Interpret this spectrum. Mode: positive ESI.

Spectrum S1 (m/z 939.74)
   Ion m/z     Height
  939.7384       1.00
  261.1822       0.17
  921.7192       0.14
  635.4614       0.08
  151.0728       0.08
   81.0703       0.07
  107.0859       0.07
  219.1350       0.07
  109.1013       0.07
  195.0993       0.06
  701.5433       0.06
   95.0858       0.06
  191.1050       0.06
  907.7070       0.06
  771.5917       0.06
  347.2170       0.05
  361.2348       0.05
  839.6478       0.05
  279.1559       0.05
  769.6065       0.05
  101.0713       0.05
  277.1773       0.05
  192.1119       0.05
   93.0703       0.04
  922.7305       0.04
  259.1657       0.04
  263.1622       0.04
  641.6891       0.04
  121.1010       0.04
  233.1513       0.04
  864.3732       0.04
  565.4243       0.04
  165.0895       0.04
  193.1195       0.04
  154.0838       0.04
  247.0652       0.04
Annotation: Low-mass fragments fit 109.1013 C8H13+, 107.0859 C8H11+, 101.0713 C4H9N2O+, 95.0858 C7H11+, 93.0703 C7H9+, 81.0703 C6H9+. Formula: undetermined. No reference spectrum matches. Observed at 10.6 min.

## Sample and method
Organism or sample type: Euphorbiaceae
Acquired on: Q-Exactive Plus
Preparation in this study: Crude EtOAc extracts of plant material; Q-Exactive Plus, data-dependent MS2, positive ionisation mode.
Run details: material: plant crude extract; setting: New Caledonia; extract: ethyl acetate; method: Q-Exactive Plus, ddMS2, positive mode
Study: New Caledonian Euphorbiaceae part1
Keywords: euphorbiaceae, new-caledonia
